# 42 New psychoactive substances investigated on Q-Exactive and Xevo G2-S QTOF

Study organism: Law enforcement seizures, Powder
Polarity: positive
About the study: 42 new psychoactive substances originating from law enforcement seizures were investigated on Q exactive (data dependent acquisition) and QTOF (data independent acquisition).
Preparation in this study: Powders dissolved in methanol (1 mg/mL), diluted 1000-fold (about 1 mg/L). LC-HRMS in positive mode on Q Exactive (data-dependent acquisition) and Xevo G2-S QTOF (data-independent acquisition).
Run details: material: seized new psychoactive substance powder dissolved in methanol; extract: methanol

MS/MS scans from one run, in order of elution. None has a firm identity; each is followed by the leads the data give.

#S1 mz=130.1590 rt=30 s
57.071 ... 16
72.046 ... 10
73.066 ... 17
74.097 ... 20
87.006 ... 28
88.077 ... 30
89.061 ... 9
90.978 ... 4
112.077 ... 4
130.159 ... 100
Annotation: Ion formula probably C8H20N+.

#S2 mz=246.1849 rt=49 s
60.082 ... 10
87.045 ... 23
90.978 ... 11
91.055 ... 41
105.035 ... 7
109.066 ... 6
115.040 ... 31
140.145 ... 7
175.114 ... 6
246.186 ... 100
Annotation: Tentatively alpha-PHP, CCCCC(C(=O)c1ccccc1)N1CCCC1 or a related isomer (C16H23NO, [M+H]+). (p = 0.50).
Structure candidates for C16H23NO [M+H]+, most likely first: alpha-PHP, CCCCC(C(=O)c1ccccc1)N1CCCC1 0.46; 4-methyl-1-phenyl-2-pyrrolidin-1-ylpentan-1-one, CC(C)CC(C(=O)c1ccccc1)N1CCCC1 0.03; not listed 0.51

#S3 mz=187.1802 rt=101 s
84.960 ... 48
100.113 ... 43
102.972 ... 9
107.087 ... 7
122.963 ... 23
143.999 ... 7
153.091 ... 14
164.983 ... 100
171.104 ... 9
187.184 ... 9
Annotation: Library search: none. No formula scored well. By mass alone: 100.113 C6H14N+.

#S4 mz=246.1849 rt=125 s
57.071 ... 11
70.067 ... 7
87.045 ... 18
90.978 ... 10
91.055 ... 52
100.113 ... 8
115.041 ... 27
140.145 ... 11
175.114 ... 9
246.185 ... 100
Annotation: Tentatively alpha-PHP, CCCCC(C(=O)c1ccccc1)N1CCCC1 or a related isomer (C16H23NO, [M+H]+). (p = 0.50).
Structure candidates for C16H23NO [M+H]+, most likely first: alpha-PHP, CCCCC(C(=O)c1ccccc1)N1CCCC1 0.46; 4-methyl-1-phenyl-2-pyrrolidin-1-ylpentan-1-one, CC(C)CC(C(=O)c1ccccc1)N1CCCC1 0.03; not listed 0.51

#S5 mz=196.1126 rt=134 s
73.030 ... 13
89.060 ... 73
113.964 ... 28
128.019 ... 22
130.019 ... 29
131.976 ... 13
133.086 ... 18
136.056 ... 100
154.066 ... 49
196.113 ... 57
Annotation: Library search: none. No formula scored well. Losses from the precursor: C3H6 to 154.066. By mass alone: 89.060 C4H9O2+. Often a marker: 89.060 (polyethylene glycol unit); isomers are possible.

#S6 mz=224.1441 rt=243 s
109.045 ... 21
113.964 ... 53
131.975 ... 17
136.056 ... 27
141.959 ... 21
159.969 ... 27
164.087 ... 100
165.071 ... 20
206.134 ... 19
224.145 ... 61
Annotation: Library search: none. Ranked ion formulas (unconfirmed): C8H22N3O2S+ 0.08. Losses from the precursor: H2O to 206.134, C3H9N to 165.071.

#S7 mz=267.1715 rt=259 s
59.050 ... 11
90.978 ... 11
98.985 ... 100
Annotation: Peaks explained: 98.985 H4O4P+, 59.050 C3H7O+. Tentatively Tributyl phosphate, CCCCOP(=O)(OCCCC)OCCCC (C12H27O4P, [M+H]+). Likely class: Organic phosphoric acids and derivatives. (p = 0.63).
Structure candidates for C12H27O4P [M+H]+, most likely first: Tributyl phosphate, CCCCOP(=O)(OCCCC)OCCCC 0.63; Triisobutyl phosphate, CC(C)COP(=O)(OCC(C)C)OCC(C)C 0.06; not listed 0.31

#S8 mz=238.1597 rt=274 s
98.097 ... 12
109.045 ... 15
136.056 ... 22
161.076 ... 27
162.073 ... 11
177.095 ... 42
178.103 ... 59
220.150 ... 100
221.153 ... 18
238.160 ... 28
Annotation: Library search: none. No formula scored well. Losses from the precursor: H2O to 220.150.

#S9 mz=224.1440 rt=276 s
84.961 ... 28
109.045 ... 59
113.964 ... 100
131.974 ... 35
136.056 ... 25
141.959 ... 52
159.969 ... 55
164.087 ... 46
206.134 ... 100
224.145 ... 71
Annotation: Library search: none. No formula scored well. Losses from the precursor: H2O to 206.134.

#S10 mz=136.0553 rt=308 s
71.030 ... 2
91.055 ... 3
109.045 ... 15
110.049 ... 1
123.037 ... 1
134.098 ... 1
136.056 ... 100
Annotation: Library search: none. Ranked ion formulas (unconfirmed): C8H7FN+ 0.26. Losses from the precursor: HCN to 109.045.

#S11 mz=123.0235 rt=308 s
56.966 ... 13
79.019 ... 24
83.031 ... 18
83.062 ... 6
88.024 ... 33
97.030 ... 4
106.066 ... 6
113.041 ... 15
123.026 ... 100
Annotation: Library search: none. No formula scored well.

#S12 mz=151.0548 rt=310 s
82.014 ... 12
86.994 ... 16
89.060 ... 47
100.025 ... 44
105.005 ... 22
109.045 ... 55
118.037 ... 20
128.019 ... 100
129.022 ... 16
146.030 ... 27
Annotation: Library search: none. No formula scored well. Losses from the precursor: C2H2O to 109.045. By mass alone: 89.060 C4H9O2+. Often a marker: 89.060 (polyethylene glycol unit); isomers are possible.

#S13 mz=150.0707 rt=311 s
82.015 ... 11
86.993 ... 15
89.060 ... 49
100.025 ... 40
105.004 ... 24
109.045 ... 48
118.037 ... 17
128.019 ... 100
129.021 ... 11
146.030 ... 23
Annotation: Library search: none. No formula scored well. By mass alone: 89.060 C4H9O2+. Often a marker: 89.060 (polyethylene glycol unit); isomers are possible.

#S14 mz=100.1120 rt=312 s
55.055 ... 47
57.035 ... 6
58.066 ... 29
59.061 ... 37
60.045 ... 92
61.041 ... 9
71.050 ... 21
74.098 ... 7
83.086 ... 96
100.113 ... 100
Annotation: [M+H]+ of C6H13N, probably Cyclohexylamine, NC1CCCCC1. Likely class: Organonitrogen compounds. (p = 0.72).
Structure candidates for C6H13N [M+H]+, most likely first: Cyclohexylamine, NC1CCCCC1 0.72; not listed 0.28

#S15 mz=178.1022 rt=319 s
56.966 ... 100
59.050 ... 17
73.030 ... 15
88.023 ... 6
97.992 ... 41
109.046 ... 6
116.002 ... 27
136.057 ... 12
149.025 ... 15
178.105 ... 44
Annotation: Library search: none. No formula scored well. By mass alone: 59.050 C3H7O+.

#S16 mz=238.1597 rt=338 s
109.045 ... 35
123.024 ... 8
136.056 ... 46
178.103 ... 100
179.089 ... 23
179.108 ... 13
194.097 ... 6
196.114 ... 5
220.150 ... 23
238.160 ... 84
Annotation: Peaks explained: 220.150 C14H19FN+, 178.103 C11H13FN+, 136.056 C8H7FN+, 109.045 C7H6F+. Ion formula probably C14H21FNO+. (p = 0.61).
Structure candidates for C14H20FNO [M+H]+, most likely first: 1-(4-fluorophenyl)-2-(propan-2-ylamino)pentan-1-one, CCCC(NC(C)C)C(=O)c1ccc(F)cc1 0.27; not listed 0.73

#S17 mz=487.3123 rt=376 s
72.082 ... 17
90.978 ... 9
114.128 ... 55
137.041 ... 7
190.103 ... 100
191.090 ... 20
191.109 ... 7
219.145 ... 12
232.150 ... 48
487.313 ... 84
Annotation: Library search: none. No formula scored well. By mass alone: 114.128 C7H16N+, 72.082 C4H10N+.

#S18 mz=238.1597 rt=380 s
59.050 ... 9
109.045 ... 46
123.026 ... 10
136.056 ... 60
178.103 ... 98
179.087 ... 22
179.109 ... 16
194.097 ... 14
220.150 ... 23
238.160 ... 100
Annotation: Peaks explained: 220.150 C14H19FN+, 178.103 C11H13FN+, 136.056 C8H7FN+, 109.045 C7H6F+. Ion formula probably C14H21FNO+. (p = 0.61).
Structure candidates for C14H20FNO [M+H]+, most likely first: 1-(4-fluorophenyl)-2-(propan-2-ylamino)pentan-1-one, CCCC(NC(C)C)C(=O)c1ccc(F)cc1 0.27; not listed 0.73

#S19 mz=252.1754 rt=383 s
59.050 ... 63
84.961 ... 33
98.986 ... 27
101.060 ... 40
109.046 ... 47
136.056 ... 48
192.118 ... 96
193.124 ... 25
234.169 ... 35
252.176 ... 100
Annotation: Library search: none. No formula scored well. By mass alone: 59.050 C3H7O+.

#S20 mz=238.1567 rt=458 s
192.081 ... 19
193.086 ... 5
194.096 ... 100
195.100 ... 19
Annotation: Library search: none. Ranked ion formulas (unconfirmed): C17H20N+ 0.24; C10H25NO3P+ 0.12.

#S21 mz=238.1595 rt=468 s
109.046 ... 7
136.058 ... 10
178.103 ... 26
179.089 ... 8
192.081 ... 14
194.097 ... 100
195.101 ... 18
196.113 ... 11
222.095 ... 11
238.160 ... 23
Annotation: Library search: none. No formula scored well. Losses from the precursor: C3H6 to 196.113.

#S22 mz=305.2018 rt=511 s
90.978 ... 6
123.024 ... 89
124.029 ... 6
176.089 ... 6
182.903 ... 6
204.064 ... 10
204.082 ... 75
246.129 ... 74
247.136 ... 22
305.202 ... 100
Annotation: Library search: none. Ranked ion formulas (unconfirmed): C21H25N2+ 0.87. Under C21H25N2+: fragment formulas: 246.129 C18H16N+, 204.082 C15H10N+. Losses from the precursor: C3H9N to 246.129.

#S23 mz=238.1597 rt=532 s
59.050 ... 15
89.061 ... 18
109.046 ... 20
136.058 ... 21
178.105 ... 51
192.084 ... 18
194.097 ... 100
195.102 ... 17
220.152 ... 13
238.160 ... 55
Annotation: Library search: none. No formula scored well. Losses from the precursor: H2O to 220.152. By mass alone: 89.061 C4H9O2+, 59.050 C3H7O+. Often a marker: 89.061 (polyethylene glycol unit); isomers are possible.

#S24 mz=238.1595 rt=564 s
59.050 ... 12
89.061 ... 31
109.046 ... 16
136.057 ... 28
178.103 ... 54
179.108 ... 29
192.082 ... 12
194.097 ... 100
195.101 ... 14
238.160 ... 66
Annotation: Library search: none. No formula scored well. By mass alone: 89.061 C4H9O2+, 59.050 C3H7O+. Often a marker: 89.061 (polyethylene glycol unit); isomers are possible.

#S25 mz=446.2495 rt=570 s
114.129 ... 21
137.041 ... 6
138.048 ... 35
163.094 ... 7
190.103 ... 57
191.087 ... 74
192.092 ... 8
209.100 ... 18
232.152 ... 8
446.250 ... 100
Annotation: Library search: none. No formula scored well. By mass alone: 114.129 C7H16N+.

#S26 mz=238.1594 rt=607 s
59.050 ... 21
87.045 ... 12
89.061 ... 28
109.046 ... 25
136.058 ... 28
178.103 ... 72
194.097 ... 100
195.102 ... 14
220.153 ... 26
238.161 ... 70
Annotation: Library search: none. No formula scored well. By mass alone: 89.061 C4H9O2+, 59.050 C3H7O+. Often a marker: 89.061 (polyethylene glycol unit); isomers are possible.

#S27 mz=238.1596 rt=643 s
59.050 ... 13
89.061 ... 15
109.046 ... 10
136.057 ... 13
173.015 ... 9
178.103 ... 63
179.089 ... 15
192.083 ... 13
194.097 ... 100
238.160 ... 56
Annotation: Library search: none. No formula scored well. By mass alone: 89.061 C4H9O2+, 59.050 C3H7O+.

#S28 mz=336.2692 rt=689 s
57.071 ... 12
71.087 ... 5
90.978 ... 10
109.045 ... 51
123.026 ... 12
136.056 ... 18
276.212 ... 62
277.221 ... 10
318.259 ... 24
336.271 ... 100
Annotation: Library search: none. No formula scored well. Losses from the precursor: H2O to 318.259. By mass alone: 71.087 C5H11+, 57.071 C4H9+.

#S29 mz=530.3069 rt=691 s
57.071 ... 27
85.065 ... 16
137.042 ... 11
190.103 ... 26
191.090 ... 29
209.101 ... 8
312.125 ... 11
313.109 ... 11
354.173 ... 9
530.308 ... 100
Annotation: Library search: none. No formula scored well. By mass alone: 57.071 C4H9+.

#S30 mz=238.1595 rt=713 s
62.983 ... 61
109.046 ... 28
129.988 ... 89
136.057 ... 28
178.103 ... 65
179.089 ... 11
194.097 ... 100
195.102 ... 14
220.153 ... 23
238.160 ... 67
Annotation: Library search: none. No formula scored well.

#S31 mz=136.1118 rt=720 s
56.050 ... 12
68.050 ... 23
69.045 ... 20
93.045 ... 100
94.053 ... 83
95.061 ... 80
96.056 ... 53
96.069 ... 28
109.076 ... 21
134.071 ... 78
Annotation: Ion formula probably C9H14N+. Much of the strong signal is not assigned to this ion.

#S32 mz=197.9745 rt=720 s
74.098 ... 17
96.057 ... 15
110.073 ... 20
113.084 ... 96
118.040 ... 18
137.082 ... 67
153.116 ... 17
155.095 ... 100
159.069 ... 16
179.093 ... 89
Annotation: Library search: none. No formula scored well.

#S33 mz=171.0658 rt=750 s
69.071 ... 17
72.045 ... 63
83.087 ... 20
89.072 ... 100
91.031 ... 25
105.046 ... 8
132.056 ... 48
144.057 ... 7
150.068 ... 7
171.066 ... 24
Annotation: Ion formula probably C9H7N4+. Another ion of the same compound would help confirm this.
